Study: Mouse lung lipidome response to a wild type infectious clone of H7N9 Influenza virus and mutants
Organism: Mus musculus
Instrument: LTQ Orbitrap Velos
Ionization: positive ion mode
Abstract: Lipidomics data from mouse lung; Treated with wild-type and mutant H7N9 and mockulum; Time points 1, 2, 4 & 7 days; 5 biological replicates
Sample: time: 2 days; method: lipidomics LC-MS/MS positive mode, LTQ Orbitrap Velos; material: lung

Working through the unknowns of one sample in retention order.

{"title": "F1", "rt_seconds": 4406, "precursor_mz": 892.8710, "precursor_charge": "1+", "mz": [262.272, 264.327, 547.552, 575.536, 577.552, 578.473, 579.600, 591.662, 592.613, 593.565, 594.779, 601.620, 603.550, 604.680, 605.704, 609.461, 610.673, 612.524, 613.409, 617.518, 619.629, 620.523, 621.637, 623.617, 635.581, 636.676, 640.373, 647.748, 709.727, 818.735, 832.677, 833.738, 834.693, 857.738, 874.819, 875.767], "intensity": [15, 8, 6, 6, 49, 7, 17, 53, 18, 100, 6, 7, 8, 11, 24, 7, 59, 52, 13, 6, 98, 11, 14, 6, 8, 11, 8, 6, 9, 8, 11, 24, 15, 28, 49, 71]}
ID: Best ion formula, uncertain: C57H114NO5+. A better scan would help confirm this.

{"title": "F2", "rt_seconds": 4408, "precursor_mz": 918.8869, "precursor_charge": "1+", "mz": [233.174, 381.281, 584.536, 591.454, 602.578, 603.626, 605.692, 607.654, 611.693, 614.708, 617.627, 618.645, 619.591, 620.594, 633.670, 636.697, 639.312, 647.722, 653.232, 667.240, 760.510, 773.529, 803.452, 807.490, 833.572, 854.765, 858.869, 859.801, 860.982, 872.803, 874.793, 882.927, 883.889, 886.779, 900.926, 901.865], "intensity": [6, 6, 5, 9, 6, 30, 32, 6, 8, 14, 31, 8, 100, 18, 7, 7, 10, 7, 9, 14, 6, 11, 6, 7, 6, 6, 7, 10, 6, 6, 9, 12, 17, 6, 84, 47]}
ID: Best ion formula, uncertain: C59H116NO5+.

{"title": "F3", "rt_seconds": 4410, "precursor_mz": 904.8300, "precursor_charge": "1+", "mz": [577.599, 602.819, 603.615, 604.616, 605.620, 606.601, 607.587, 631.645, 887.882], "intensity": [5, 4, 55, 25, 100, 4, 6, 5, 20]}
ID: Ion formula C57H110NO6+; adduct and structure open. A better scan would help confirm this.

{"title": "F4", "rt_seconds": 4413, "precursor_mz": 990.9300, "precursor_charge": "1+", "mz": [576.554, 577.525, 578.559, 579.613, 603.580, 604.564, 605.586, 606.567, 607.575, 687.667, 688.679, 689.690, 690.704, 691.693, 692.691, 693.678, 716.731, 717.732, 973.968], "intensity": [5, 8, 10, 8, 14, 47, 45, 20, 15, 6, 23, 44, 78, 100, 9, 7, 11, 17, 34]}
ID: Best ion formula, uncertain: C63H122NO6+. The selected precursor is its M+2 isotope peak.

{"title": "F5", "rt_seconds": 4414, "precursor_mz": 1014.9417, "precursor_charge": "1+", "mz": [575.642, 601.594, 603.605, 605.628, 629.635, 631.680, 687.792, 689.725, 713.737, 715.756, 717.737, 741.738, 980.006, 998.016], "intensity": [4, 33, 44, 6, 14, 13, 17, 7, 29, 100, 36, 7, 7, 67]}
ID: Best ion formula, uncertain: C65H124NO6+.

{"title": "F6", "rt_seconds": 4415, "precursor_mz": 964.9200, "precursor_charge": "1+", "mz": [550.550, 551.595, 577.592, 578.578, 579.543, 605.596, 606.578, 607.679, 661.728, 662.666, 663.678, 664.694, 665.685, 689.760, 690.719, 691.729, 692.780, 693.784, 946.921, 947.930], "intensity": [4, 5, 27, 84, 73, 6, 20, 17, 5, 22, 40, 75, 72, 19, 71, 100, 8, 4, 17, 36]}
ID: Best ion formula, uncertain: C61H120NO6+. The selected precursor is its M+2 isotope peak.

{"title": "F7", "rt_seconds": 4417, "precursor_mz": 944.9014, "precursor_charge": "1+", "mz": [344.128, 446.537, 464.498, 522.649, 576.777, 587.480, 643.622, 645.544, 662.400, 663.568, 671.520, 674.736, 731.884, 746.178, 756.469, 803.965, 812.193, 856.991, 863.302, 882.092, 884.441, 885.262, 899.032, 899.942, 902.017, 905.958, 908.901, 910.215, 910.902, 913.220, 926.892, 927.852], "intensity": [6, 5, 5, 7, 6, 5, 6, 7, 5, 6, 5, 6, 5, 5, 5, 7, 6, 5, 4, 6, 5, 11, 5, 5, 5, 13, 9, 19, 5, 7, 100, 38], "label": ["", "", "", "", "", "", "C40H83O5+", "", "", "", "", "", "", "", "", "", "", "", "", "", "", "", "", "", "", "", "", "", "", "", "C61H116NO4+ (loss of H2O)", ""]}
ID: Likely formula C61H117NO5 ([M+H]+, ion C61H118NO5+).
Candidates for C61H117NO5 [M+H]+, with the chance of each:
- CCCCCCCCC=CCCCCCCCCCCCC(=O)OCCCCCCCCCCCCCCCCCCCCCCC(=O)NC(CO)C(O)C=CCCCCCCCCCCC 7%
- CCCCCCCCC=CCCCCCCCCCCCC(=O)OCCCCCCCCCCCCCCCCCCCCCCCC(=O)NC(CO)C(O)C=CCCCCCCCCCC 6%
- CCCCCCCCC=CCCCCCCCCCCCC(=O)OCCCCCCCCCCCCCCCCCCCCCCCCC(=O)NC(CO)C(O)C=CCCCCCCCCC 5%
- CCCCC=CCCCCCCCC(=O)OCCCCCCCCCCCCCCCCCCCCCCCCCCCCCCCCC(=O)NC(CO)C(O)C=CCCCCCCCCC 5%
- CCCCCC=CCCCCCCCC(=O)OCCCCCCCCCCCCCCCCCCCCCCCCCCCCCCC(=O)NC(CO)C(O)C=CCCCCCCCCCC 5%
- other 72%

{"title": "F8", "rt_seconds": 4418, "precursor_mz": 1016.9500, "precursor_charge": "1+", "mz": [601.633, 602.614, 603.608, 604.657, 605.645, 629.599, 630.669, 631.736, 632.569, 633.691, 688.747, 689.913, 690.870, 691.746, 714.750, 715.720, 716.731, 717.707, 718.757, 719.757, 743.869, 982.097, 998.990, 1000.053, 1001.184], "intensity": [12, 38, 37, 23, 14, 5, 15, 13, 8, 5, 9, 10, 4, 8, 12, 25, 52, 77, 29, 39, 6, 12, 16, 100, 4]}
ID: Best ion formula, uncertain: C65H124NO6+. The selected precursor is its M+2 isotope peak.

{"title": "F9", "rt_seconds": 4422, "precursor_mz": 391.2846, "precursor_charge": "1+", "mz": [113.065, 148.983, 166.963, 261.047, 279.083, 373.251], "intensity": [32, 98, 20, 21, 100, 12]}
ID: Best ion formula, uncertain: C24H39O4+. A better scan would help confirm this. Some main peaks are unassigned, so the spectrum may be mixed.

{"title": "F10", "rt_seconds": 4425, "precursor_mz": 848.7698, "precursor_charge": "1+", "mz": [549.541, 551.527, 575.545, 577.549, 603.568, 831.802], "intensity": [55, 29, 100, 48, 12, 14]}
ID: Ion formula C53H102NO6+; adduct and structure open. A better scan would help confirm this.

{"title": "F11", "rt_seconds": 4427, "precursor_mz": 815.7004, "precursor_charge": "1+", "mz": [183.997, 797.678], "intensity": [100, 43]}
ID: Best ion formula, uncertain: C47H96N2O6P+. A better scan would help confirm this. Some main peaks are unassigned, so the spectrum may be mixed.

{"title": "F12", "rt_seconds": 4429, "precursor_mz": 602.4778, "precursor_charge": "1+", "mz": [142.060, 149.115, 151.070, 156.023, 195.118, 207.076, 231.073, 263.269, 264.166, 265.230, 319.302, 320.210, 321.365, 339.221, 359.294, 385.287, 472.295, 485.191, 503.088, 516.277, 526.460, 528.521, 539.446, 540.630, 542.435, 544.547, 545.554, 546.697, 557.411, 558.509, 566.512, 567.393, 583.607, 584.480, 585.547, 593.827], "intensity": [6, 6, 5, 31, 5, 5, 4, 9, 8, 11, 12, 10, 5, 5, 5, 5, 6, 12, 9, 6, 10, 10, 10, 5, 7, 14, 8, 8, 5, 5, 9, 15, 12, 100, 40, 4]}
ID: Best ion formula, uncertain: C37H64NO5+. A better scan would help confirm this.

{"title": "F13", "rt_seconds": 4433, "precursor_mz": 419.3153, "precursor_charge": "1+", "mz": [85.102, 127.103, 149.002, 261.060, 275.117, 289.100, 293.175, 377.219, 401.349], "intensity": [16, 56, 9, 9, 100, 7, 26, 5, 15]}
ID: Ion formula C26H43O4+; adduct and structure open. A better scan would help confirm this. Some main peaks are unassigned, so the spectrum may be mixed.

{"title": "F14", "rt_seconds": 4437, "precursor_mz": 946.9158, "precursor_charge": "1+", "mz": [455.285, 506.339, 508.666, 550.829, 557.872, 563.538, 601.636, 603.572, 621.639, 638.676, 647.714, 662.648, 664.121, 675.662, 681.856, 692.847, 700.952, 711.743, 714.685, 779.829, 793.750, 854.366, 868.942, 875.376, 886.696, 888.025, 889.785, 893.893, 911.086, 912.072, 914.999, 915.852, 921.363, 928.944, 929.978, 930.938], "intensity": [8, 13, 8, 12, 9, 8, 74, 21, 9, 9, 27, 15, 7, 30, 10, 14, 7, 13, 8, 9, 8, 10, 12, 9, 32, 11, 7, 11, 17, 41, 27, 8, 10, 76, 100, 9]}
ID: Best ion formula, uncertain: C61H120NO5+.

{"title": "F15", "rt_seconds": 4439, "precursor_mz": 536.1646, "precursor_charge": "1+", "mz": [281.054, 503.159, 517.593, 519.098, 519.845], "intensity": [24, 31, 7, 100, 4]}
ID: Reads as siloxane background ion. A better scan would help confirm this.

{"title": "F16", "rt_seconds": 4441, "precursor_mz": 902.8158, "precursor_charge": "1+", "mz": [601.594, 602.759, 603.560, 605.535, 885.777], "intensity": [14, 5, 100, 10, 24], "label": ["C41H77O2+", "", "", "", ""]}
ID: Best ion formula, uncertain: C57H108NO6+. A better scan would help confirm this.
